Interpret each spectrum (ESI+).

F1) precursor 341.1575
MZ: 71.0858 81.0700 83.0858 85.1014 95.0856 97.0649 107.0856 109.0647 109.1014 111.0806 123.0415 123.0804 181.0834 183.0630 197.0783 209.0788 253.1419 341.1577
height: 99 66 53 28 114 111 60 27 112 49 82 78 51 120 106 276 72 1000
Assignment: Tentative composition C15H26NaO7+. This ion alone may not settle the call. RT 13.7 min.
Fragment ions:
341.1577 C15H26NaO7+ precursor
253.1419 C12H22NaO4+ (loss of C3H4O3)
209.0788 C9H14NaO4+
197.0783 C8H14NaO4+
183.0630 C7H12NaO4+
181.0834 C8H14NaO3+
123.0804 C8H11O+
123.0415 C5H8NaO2+
111.0806 C7H11O+
109.1014 C8H13+
109.0647 C7H9O+
107.0856 C8H11+
97.0649 C6H9O+
95.0856 C7H11+
85.1014 C6H13+
83.0858 C6H11+
81.0700 C6H9+
71.0858 C5H11+

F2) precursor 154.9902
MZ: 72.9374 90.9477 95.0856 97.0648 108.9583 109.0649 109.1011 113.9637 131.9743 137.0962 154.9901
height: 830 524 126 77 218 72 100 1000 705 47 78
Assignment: Likely inorganic or metal-containing ion. RT 13.6 min.

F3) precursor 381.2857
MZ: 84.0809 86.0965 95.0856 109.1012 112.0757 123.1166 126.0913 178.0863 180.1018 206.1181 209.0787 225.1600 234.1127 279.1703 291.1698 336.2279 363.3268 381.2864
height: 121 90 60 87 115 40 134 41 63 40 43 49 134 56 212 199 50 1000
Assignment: Tentative composition C20H37N4O3+. A better scan would help confirm this. RT 13.9 min.
Fragment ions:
381.2864 C20H37N4O3+ precursor
336.2279 C18H30N3O3+ (loss of C2H7N)
279.1703 C15H23N2O3+
225.1600 C12H21N2O2+
209.0787 C9H11N3O3+•
206.1181 C12H16NO2+
180.1018 C10H14NO2+
178.0863 C10H12NO2+
126.0913 C7H12NO+
123.1166 C9H15+
112.0757 C6H10NO+
109.1012 C8H13+
95.0856 C7H11+
86.0965 C5H12N+
84.0809 C5H10N+
Possible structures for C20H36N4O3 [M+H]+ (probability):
0.25 CCCCN1C(=O)C(CC(=O)NCCCN(C)C)CC(C(=O)N(C)C)=C1C
0.75 not listed

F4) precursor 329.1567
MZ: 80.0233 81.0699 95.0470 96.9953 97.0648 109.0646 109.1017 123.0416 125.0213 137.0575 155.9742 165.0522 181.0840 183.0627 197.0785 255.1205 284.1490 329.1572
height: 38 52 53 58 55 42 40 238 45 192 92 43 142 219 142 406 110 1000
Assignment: Likely formula C14H26O7 ([M+Na]+, ion C14H26NaO7+). RT 13.9 min.
Fragment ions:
329.1572 C14H26NaO7+ precursor
255.1205 C11H20NaO5+ (loss of C3H6O2)
197.0785 C8H14NaO4+
183.0627 C7H12NaO4+
181.0840 C8H14NaO3+
165.0522 C7H10NaO3+
137.0575 C6H10NaO2+
125.0213 C4H6NaO3+
123.0416 C5H8NaO2+
109.1017 C8H13+
109.0646 C7H9O+
97.0648 C6H9O+
95.0470 C4H8NaO+
81.0699 C6H9+

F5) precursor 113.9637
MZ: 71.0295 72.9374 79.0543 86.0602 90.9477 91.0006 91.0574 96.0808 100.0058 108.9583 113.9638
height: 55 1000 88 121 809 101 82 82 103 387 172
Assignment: Probably not a sample metabolite as such: iron adduct ion, FeC2H4NO+. RT 13.6 min.

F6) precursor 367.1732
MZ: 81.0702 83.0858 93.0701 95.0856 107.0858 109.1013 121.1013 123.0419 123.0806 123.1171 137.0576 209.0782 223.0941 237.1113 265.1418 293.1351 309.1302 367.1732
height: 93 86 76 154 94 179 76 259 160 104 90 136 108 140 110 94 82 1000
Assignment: Likely formula C17H28O7 ([M+Na]+, ion C17H28NaO7+). RT 13.7 min.
Fragment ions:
367.1732 C17H28NaO7+ precursor
309.1302 C14H22NaO6+ (loss of C3H6O)
293.1351 C14H22NaO5+ (loss of C3H6O2)
265.1418 C13H22NaO4+
237.1113 C13H17O4+
223.0941 C10H16NaO4+
209.0782 C9H14NaO4+
137.0576 C6H10NaO2+
123.1171 C9H15+
123.0806 C8H11O+
123.0419 C5H8NaO2+
121.1013 C9H13+
109.1013 C8H13+
107.0858 C8H11+
95.0856 C7H11+
93.0701 C7H9+
83.0858 C6H11+
81.0702 C6H9+

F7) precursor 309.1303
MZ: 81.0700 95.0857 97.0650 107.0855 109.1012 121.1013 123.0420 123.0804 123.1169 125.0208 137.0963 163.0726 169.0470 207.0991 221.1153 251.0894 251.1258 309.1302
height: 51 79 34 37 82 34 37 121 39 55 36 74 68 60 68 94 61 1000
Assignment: Precursor loses C6H10O4 to 163.0726. Fragments with one fitting formula: 137.0963 C9H13O+, 123.1169 C9H15+, 123.0804 C8H11O+, 121.1013 C9H13+, 109.1012 C8H13+, 107.0855 C8H11+, 97.0650 C6H9O+, 95.0857 C7H11+, 81.0700 C6H9+. RT 13.7 min.

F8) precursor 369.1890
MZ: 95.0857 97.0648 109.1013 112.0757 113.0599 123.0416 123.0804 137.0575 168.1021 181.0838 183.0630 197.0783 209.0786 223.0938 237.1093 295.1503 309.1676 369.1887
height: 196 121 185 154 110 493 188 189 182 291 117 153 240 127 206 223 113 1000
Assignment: Precursor loses C2H4O2 to 309.1676. Fragments with one fitting formula: 168.1021 C9H14NO2+, 123.0804 C8H11O+, 113.0599 C6H9O2+, 112.0757 C6H10NO+, 109.1013 C8H13+, 97.0648 C6H9O+, 95.0857 C7H11+. RT 13.6 min.

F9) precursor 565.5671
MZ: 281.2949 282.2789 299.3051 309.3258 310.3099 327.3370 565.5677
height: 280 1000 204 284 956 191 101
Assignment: [M+H]+ of C36H72N2O2; probably N-[2-(hexadecanoylamino)ethyl]octadecanamide, CCCCCCCCCCCCCCCCCC(=O)NCCNC(=O)CCCCCCCCCCCCCCC or a near isomer. Likely class: Fatty Acyls. RT 14.0 min.
Fragment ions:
565.5677 C36H73N2O2+ precursor
327.3370 C20H43N2O+
310.3099 C20H40NO+
309.3258 C20H41N2+
299.3051 C18H39N2O+
282.2789 C18H36NO+
281.2949 C18H37N2+
Possible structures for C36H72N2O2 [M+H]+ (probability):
0.73 N-[2-(hexadecanoylamino)ethyl]octadecanamide, CCCCCCCCCCCCCCCCCC(=O)NCCNC(=O)CCCCCCCCCCCCCCC
0.27 not listed

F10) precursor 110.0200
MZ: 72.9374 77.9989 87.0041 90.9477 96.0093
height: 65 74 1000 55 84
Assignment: Probably not a sample metabolite as such: magnesium adduct ion, MgC2H4N3O+. RT 13.6 min.

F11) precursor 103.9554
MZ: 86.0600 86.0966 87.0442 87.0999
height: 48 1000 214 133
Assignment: No confident match or formula. RT 14.0 min.

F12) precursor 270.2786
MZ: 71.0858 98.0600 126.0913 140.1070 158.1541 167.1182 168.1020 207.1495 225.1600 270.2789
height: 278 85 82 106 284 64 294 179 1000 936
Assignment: Fragments with one fitting formula: 158.1541 C9H20NO+, 71.0858 C5H11+. RT 14.0 min.

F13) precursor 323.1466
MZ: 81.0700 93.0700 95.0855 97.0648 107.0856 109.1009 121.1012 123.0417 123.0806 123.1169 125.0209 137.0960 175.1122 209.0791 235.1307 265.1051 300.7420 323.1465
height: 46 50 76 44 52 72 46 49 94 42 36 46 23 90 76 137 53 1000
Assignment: Likely formula C15H24O6 ([M+Na]+, ion C15H24NaO6+). RT 13.7 min.
Fragment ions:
323.1465 C15H24NaO6+ precursor
265.1051 C12H18NaO5+ (loss of C3H6O)
235.1307 C12H20NaO3+ (loss of C3H4O3)
209.0791 C9H14NaO4+
175.1122 C12H15O+
137.0960 C9H13O+
125.0209 C4H6NaO3+
123.1169 C9H15+
123.0806 C8H11O+
123.0417 C5H8NaO2+
121.1012 C9H13+
109.1009 C8H13+
107.0856 C8H11+
97.0648 C6H9O+
95.0855 C7H11+
93.0700 C7H9+
81.0700 C6H9+

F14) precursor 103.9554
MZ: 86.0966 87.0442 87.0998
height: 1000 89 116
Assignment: Unassigned. RT 13.6 min.

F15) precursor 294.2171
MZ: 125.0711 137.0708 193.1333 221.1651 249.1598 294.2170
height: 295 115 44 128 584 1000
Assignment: Precursor loses C2H7N to 249.1598. Candidate ion formulas, none certain: C16H28N3O2+ (score 0.76, explains 100%). If C16H28N3O2+: main product ions: 249.1598 C14H21N2O2+, 221.1651 C13H21N2O+, 193.1333 C11H17N2O+, 137.0708 C7H9N2O+, 125.0711 C6H9N2O+. RT 14.1 min.

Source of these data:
MS platform: Q Exactive
Study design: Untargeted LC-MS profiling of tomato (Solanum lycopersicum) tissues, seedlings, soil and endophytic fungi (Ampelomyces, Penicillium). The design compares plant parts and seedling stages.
Run type: blank
Method: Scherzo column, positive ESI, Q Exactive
Data set: Tomato Endophyte Positive Mode
Keywords: Tomato, Endophyte
